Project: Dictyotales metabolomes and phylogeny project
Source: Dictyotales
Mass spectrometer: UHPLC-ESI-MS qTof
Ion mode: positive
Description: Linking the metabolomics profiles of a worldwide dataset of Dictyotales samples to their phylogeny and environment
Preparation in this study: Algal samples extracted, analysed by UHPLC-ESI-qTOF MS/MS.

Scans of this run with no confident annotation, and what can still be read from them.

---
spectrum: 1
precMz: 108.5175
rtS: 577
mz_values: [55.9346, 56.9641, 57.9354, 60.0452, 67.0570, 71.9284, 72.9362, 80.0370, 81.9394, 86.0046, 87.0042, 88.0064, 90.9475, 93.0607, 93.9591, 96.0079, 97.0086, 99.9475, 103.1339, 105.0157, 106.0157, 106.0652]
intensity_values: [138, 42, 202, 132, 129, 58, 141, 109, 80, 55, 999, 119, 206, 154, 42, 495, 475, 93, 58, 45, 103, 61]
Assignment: Formula: undetermined. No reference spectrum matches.

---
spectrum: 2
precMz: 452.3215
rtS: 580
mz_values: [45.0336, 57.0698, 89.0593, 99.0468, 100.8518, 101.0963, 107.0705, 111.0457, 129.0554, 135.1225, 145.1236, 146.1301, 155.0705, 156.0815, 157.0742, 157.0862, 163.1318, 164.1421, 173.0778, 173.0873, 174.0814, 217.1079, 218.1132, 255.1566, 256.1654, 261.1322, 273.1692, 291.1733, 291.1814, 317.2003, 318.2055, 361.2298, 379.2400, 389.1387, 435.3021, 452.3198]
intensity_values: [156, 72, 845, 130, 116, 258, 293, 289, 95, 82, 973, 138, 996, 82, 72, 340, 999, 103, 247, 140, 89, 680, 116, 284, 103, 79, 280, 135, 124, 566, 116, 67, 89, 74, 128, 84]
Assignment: The ion is C22H46NO8+.

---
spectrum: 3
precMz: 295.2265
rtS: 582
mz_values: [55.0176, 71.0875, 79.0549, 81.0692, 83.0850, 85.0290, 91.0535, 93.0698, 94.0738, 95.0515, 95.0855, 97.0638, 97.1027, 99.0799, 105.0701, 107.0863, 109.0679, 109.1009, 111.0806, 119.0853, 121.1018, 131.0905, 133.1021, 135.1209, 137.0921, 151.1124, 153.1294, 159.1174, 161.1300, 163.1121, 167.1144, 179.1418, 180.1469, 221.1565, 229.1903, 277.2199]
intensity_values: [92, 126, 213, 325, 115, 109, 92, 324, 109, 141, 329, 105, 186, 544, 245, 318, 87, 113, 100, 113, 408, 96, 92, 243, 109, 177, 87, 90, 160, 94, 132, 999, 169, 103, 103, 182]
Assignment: Tentatively the lipid FA 18:3;O (C18H30O3, [M+H]+). (p = 0.50).
Peaks: 55.0176 C3H3O+ | 79.0549 C6H7+ | 81.0692 C6H9+ | 83.0850 C6H11+ | 85.0290 C4H5O2+ | 91.0535 C7H7+ | 93.0698 C7H9+ | 95.0855 C7H11+ | 97.0638 C6H9O+ | 99.0799 C6H11O+ | 105.0701 C8H9+ | 107.0863 C8H11+ | 109.1009 C8H13+ | 111.0806 C7H11O+ | 119.0853 C9H11+ | 121.1018 C9H13+ | 133.1021 C10H13+ | 151.1124 C10H15O+ | 159.1174 C12H15+ | 163.1121 C11H15O+

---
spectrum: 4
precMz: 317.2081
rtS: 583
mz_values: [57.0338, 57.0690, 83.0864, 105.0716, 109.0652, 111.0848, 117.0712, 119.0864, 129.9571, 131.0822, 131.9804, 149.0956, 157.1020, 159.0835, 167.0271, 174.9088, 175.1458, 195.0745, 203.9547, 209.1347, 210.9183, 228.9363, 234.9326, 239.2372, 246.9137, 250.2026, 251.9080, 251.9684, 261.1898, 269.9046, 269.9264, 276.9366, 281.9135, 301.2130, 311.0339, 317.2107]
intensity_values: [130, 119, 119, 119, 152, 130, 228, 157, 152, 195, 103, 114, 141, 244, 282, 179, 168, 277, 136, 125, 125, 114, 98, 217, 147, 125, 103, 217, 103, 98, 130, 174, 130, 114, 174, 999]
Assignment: The ion is C18H30NaO3+. This ion alone may not settle the call.

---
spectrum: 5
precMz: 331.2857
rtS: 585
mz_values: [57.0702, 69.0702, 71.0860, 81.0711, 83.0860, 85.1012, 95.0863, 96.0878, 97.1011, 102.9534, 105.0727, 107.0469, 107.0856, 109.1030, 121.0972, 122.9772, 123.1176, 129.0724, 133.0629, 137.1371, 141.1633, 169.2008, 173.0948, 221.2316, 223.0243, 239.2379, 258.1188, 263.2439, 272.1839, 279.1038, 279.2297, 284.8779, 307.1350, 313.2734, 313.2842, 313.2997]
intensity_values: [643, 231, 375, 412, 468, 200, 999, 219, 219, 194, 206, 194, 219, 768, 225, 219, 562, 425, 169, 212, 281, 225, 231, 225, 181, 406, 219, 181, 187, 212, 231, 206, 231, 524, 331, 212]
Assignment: The ion is C19H39O4+. This scan alone may not settle the call. Much of the strong signal is not assigned to this ion.

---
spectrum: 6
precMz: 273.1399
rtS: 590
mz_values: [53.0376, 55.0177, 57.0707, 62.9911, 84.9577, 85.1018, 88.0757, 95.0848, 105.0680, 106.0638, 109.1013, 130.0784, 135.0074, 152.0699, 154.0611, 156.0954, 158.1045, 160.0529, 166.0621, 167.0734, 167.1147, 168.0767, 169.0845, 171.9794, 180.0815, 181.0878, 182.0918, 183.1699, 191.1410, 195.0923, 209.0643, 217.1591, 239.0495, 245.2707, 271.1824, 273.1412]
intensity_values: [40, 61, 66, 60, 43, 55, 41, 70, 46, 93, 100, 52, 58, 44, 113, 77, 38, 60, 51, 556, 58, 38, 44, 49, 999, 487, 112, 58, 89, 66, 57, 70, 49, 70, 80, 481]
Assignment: Tentative composition C19H17N2+. This scan alone may not settle the call. (p = 0.77).
Peaks: 57.0707 C4H9+ | 95.0848 C7H11+ | 167.0734 C12H9N+• | 180.0815 C13H10N+ | 195.0923 C13H11N2+ | 273.1412 C19H17N2+ precursor

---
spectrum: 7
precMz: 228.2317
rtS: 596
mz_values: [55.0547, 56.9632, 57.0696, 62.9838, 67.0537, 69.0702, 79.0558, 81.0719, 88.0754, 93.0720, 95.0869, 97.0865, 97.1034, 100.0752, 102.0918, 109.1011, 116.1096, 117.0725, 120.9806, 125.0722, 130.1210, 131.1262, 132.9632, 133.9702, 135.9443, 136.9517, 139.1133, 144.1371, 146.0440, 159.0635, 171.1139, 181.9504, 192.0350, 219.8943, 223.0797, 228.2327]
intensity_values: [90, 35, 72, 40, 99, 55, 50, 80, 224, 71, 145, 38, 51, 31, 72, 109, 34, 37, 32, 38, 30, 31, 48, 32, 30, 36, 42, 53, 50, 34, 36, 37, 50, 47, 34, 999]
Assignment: Tentative composition C14H30NO+.

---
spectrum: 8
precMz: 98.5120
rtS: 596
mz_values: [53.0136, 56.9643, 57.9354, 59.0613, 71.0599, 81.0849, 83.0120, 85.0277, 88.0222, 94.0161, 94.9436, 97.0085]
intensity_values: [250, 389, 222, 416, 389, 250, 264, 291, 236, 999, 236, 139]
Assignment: Formula: undetermined. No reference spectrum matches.

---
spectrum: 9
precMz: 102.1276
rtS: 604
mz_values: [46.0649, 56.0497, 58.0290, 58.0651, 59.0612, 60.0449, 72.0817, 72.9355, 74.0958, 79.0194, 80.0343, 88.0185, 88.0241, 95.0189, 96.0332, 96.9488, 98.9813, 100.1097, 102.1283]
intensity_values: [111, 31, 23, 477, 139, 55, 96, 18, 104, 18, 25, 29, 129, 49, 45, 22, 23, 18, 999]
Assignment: [M+H]+ of C6H15N; best candidate, uncertain: Triethylamine, CCN(CC)CC. This scan alone may not settle the call. (p = 0.61).
Candidates for C6H15N [M+H]+, with the chance of each: Triethylamine, CCN(CC)CC: 61% | something else: 39%
Peaks: 46.0649 C2H8N+ | 58.0651 C3H8N+ | 72.0817 C4H10N+ | 74.0958 C4H12N+ | 102.1283 C6H16N+ precursor

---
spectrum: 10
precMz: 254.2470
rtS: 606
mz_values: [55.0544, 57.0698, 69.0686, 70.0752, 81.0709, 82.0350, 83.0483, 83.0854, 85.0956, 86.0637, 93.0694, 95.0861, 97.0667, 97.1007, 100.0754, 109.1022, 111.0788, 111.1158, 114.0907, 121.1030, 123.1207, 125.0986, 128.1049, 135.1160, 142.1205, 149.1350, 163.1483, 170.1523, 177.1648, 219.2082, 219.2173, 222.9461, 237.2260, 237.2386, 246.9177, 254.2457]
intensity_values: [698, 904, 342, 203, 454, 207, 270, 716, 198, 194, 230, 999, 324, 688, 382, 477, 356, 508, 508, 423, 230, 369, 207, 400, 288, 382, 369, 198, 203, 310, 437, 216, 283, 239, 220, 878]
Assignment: Candidate ion formulas, none certain: C16H32NO+ 0.84. Assuming C16H32NO+: assigned ions: 177.1648 C13H21+, 135.1160 C10H15+, 114.0907 C6H12NO+, 100.0754 C5H10NO+, 97.1007 C7H13+, 95.0861 C7H11+, 93.0694 C7H9+, 83.0854 C6H11+, 83.0483 C5H7O+, 81.0709 C6H9+, 57.0698 C4H9+, 55.0544 C4H7+. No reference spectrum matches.

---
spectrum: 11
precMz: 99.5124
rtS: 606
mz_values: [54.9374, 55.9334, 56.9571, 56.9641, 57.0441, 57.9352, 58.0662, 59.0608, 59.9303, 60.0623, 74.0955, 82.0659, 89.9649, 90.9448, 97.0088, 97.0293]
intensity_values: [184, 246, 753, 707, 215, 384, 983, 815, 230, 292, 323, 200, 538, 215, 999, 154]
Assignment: Formula: undetermined. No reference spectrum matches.

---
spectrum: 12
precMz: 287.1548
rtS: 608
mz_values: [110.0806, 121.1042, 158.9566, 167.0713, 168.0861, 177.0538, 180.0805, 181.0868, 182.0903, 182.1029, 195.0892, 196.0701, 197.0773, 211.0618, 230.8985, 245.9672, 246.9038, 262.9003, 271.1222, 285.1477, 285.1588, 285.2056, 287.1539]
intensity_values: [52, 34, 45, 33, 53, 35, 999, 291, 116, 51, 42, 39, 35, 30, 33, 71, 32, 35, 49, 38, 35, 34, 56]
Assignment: Tentative composition C20H19N2+. This scan alone may not settle the call. (p = 0.73).
Peaks: 180.0805 C13H10N+ | 271.1222 C19H15N2+

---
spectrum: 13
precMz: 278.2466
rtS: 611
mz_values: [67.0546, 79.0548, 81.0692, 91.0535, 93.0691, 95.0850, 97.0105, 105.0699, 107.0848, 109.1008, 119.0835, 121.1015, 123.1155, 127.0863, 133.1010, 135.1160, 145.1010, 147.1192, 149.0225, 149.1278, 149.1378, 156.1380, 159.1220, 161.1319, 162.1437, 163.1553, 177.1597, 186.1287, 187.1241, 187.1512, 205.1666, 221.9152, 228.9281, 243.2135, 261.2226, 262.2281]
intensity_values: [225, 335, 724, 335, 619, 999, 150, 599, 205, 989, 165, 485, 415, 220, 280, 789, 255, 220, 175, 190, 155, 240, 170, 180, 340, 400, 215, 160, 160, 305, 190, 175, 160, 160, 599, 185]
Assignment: Tentatively the lipid FA 18:3 amide (C18H31NO, [M+H]+). (p = 0.63).
Peaks: 67.0546 C5H7+ | 79.0548 C6H7+ | 81.0692 C6H9+ | 91.0535 C7H7+ | 93.0691 C7H9+ | 95.0850 C7H11+ | 105.0699 C8H9+ | 107.0848 C8H11+ | 109.1008 C8H13+ | 121.1015 C9H13+ | 133.1010 C10H13+ | 135.1160 C10H15+ | 145.1010 C11H13+ | 156.1380 C9H18NO+ | 161.1319 C12H17+ | 261.2226 C18H29O+

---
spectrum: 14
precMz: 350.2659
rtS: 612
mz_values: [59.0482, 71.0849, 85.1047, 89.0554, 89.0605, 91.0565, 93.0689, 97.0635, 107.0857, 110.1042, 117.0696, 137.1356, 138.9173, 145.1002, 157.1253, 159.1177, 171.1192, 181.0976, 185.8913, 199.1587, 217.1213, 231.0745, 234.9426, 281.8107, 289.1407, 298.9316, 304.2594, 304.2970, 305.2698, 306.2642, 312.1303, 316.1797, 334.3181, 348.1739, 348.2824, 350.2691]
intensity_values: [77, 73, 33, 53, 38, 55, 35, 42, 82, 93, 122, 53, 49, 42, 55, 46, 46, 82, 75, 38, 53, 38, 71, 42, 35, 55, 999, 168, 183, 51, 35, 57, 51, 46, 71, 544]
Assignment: The ion is C21H36NO3+. This scan alone may not settle the call.

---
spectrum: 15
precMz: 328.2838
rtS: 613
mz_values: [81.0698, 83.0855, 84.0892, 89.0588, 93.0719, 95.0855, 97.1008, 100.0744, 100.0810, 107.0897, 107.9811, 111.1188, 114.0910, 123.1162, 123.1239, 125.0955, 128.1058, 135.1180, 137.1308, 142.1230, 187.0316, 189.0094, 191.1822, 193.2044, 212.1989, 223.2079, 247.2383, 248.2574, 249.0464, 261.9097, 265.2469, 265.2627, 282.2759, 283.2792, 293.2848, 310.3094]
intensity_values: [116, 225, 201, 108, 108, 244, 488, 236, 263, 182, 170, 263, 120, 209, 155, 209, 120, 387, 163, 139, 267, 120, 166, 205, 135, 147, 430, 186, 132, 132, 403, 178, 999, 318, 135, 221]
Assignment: The ion is C19H38NO3+.

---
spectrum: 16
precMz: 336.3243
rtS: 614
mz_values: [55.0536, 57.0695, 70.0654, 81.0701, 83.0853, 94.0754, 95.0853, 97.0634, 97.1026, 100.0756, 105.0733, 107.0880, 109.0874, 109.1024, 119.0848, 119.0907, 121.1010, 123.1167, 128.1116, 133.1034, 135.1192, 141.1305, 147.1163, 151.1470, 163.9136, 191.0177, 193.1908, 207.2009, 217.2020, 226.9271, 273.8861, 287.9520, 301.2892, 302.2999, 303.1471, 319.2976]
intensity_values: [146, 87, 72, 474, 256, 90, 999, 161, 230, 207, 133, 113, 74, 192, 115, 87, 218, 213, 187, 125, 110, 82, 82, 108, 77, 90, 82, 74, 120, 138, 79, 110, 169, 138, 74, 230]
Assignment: Tentatively the lipid FA 22:2 amide (C22H41NO, [M+H]+). (p = 0.75).
Peaks: 55.0536 C4H7+ | 57.0695 C4H9+ | 70.0654 C4H8N+ | 81.0701 C6H9+ | 83.0853 C6H11+ | 95.0853 C7H11+ | 100.0756 C5H10NO+ | 119.0848 C9H11+ | 121.1010 C9H13+ | 123.1167 C9H15+ | 147.1163 C11H15+ | 301.2892 C22H37+ | 319.2976 C22H39O+
